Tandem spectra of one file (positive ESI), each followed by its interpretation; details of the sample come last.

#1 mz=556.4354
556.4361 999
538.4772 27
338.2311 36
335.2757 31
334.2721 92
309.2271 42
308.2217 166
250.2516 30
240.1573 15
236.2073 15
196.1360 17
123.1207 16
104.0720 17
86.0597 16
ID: Tentative composition C35H58NO4+. Observed at 8.4 min.
Peak assignments: 86.0597 C4H8NO+ | 104.0720 C4H10NO2+ | 250.2516 C17H32N+ | 308.2217 C18H30NO3+ | 334.2721 C21H36NO2+ | 338.2311 C19H32NO4+ | 556.4361 C35H58NO4+ precursor

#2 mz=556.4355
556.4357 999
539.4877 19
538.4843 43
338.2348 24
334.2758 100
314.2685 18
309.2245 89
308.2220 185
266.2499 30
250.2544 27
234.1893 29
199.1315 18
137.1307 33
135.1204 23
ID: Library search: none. No formula scored well. Observed at 8.4 min.

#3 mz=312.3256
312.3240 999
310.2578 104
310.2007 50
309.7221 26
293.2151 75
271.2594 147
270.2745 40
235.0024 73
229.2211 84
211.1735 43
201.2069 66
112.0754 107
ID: Tentative composition C20H42NO+. A better scan would help confirm this. Observed at 8.5 min.

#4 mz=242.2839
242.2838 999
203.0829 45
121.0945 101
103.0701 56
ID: Ion formula C16H36N+; adduct and structure open. Observed at 8.5 min.

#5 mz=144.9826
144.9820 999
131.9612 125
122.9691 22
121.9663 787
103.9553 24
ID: Tentative composition C5H2N2NaS+. A better scan would help confirm this. Observed at 8.6 min.

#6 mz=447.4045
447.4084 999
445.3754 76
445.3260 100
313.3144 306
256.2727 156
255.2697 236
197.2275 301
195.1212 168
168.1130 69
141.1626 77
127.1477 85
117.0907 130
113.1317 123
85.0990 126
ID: Tentative composition C26H55O5+. A better scan would help confirm this. Observed at 8.6 min.

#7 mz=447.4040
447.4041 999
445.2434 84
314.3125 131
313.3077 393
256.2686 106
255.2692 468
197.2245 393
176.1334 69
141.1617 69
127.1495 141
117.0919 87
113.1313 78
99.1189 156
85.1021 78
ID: Tentative composition C26H55O5+. A better scan would help confirm this. Observed at 8.7 min.

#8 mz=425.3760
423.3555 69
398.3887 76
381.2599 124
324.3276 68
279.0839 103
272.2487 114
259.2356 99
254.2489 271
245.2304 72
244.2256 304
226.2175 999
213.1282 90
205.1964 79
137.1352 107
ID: Tentative composition C30H49O+. A better scan would help confirm this. Much of the strong signal is not assigned to this ion. Observed at 8.7 min.

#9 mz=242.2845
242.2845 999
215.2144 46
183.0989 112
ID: Ion formula C16H36N+; adduct and structure open. A better scan would help confirm this. Observed at 8.7 min.

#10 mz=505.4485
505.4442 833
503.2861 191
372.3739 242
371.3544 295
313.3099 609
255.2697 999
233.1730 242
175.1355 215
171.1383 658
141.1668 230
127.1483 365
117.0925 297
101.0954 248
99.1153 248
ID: Ion C29H61O6+, likely [M+H]+ of C29H60O6; structure open. Likely class: Organooxygen compounds. A better scan would help confirm this. Observed at 8.8 min.
Peak assignments: 101.0954 C6H13O+ | 117.0925 C6H13O2+ | 127.1483 C9H19+ | 171.1383 C10H19O2+ | 255.2697 C17H35O+ | 313.3099 C20H41O2+ | 371.3544 C23H47O3+ | 505.4442 C29H61O6+ precursor
Possible structures for C29H60O6 [M+H]+ (probability): CCCCCCCCCCCCCCOCC(C)OCC(C)OCC(C)OCC(C)OCC(C)O (in silico) (0.15) | not listed (0.85)

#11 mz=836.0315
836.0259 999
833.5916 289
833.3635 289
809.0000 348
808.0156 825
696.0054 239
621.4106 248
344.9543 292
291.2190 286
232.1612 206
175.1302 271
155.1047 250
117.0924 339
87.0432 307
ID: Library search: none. No formula scored well. By mass alone: 117.0924 C6H13O2+, 87.0432 C4H7O2+. Observed at 8.8 min.

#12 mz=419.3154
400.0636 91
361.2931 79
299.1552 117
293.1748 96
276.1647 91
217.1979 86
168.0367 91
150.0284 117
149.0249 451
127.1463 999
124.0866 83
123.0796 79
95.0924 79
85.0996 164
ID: Ion formula C26H43O4+; adduct and structure open. A better scan would help confirm this. Much of the strong signal is not assigned to this ion. Observed at 8.9 min.

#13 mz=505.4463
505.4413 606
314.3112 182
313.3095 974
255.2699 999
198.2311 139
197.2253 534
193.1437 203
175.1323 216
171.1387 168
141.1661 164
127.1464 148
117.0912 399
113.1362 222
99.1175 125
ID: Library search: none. Formula candidates: C29H61O6+ 0.53. If right, neutral C29H60O6, [M+H]+. If C29H61O6+: peaks explained: 313.3095 C20H41O2+, 255.2699 C17H35O+, 197.2253 C14H29+, 193.1437 C9H21O4+, 175.1323 C9H19O3+, 171.1387 C10H19O2+, 117.0912 C6H13O2+, 99.1175 C7H15+. Observed at 8.9 min.

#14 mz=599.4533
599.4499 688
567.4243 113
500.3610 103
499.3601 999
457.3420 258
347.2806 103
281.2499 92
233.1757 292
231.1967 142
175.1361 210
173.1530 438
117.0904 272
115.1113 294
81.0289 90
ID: Tentative composition C30H64NO10+. The selected precursor is its M+1 isotope peak. Observed at 8.9 min.

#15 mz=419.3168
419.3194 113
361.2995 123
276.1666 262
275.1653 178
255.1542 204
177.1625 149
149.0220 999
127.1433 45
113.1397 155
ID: Ion formula C26H43O4+; adduct and structure open. A better scan would help confirm this. Observed at 8.9 min.

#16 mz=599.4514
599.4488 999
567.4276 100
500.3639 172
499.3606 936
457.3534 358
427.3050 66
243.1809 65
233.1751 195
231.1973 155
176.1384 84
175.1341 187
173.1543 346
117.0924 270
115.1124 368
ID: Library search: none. No formula scored well. Losses from the precursor: CH4O to 567.4276. By mass alone: 117.0924 C6H13O2+. Observed at 8.9 min.

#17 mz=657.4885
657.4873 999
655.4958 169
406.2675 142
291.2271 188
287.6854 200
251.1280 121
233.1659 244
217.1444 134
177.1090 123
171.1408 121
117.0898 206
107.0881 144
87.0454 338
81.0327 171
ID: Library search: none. No formula scored well. By mass alone: 87.0454 C4H7O2+. Observed at 8.9 min.

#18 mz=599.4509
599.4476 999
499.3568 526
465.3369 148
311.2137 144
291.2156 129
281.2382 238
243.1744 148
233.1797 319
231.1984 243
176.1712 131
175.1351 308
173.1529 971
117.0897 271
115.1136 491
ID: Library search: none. No formula scored well. Observed at 8.9 min.

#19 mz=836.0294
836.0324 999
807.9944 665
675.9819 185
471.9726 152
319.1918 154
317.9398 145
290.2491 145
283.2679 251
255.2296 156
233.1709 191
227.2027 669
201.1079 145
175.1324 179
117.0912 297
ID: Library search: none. No formula scored well. Observed at 9.0 min.

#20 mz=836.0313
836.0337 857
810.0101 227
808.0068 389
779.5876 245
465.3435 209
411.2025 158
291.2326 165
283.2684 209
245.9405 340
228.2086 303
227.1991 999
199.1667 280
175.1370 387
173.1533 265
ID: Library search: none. No formula scored well. Losses from the precursor: C2H4 to 808.0068. Observed at 9.0 min.

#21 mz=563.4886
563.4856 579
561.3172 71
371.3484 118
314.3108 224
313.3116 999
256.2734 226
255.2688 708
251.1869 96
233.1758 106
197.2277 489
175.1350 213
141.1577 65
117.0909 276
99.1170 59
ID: Ion C32H67O7+, likely [M+H]+ of C32H66O7; structure open. Likely class: Organooxygen compounds. Observed at 9.1 min.
Peak assignments: 99.1170 C7H15+ | 117.0909 C6H13O2+ | 197.2277 C14H29+ | 233.1758 C12H25O4+ | 251.1869 C12H27O5+ | 255.2688 C17H35O+ | 313.3116 C20H41O2+ | 563.4856 C32H67O7+ precursor
Possible structures for C32H66O7 [M+H]+ (probability): CCCCCCCCCCCCCCOCC(C)OCC(C)OCC(C)OCC(C)OCC(C)OCC(C)O (in silico) (0.19) | not listed (0.81)

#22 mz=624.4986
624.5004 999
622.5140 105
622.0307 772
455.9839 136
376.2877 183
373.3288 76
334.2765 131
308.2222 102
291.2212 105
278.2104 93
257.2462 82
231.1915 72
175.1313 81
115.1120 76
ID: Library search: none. No formula scored well. Observed at 9.1 min.

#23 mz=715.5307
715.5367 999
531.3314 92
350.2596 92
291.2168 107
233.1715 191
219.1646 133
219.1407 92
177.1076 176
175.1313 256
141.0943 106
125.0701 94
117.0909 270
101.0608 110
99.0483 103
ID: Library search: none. No formula scored well. By mass alone: 101.0608 C5H9O2+. Observed at 9.1 min.

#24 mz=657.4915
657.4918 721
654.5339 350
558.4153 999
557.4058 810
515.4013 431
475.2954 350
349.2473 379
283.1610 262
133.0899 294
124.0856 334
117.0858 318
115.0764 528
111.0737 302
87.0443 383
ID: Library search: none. No formula scored well. By mass alone: 115.0764 C6H11O2+, 87.0443 C4H7O2+. Observed at 9.1 min.

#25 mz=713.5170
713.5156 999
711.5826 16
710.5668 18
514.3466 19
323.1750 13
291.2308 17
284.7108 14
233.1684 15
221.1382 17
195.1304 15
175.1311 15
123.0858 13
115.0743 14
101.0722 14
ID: Ion formula C38H74NaO10+; adduct and structure open. This ion alone may not settle the call. Observed at 9.1 min.

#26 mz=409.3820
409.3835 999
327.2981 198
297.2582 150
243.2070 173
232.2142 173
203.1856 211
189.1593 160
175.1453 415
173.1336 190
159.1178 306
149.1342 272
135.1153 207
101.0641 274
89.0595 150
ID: Tentative composition C30H49+. A better scan would help confirm this. Much of the strong signal is not assigned to this ion. Observed at 9.2 min.

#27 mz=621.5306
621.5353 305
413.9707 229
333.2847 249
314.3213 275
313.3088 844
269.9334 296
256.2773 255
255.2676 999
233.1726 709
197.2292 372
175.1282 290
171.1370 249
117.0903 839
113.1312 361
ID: Tentative composition C35H73O8+. A better scan would help confirm this. Observed at 9.2 min.

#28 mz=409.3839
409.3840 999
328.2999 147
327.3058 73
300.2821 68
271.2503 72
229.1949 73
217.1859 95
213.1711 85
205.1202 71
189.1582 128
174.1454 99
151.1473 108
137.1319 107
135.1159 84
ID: Tentative composition C30H49+. A better scan would help confirm this. Observed at 9.2 min.

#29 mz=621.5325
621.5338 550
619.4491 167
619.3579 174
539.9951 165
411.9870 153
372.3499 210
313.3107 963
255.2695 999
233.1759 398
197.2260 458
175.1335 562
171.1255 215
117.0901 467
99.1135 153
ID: Ion C35H73O8+, likely [M+H]+ of C35H72O8; structure open. A better scan would help confirm this. Observed at 9.2 min.
Peak assignments: 117.0901 C6H13O2+ | 175.1335 C9H19O3+ | 197.2260 C14H29+ | 233.1759 C12H25O4+ | 255.2695 C17H35O+ | 313.3107 C20H41O2+ | 621.5338 C35H73O8+ precursor
Possible structures for C35H72O8 [M+H]+ (probability): CCCCCCCCCCCCCCOCC(C)OCC(C)OCC(C)OCC(C)OCC(C)OCC(C)OCC(C)O (in silico) (0.12) | not listed (0.88)

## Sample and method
Source: Homo sapiens
Instrument: maXis
Study design: Skin swabs from the faces of 6 volunteers were profiled by MS/MS before and during daily use of a facial cleanser. Samples came from several face locations at a washout baseline and at several times after first use and after 2 weeks of use. The design tests how the cleanser changes the skin chemistry over time.
Preparation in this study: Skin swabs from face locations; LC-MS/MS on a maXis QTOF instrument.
Time: day 14, 88 hours after use
Treatment: Colgate facial cleanser
Material: facial skin swab
Study: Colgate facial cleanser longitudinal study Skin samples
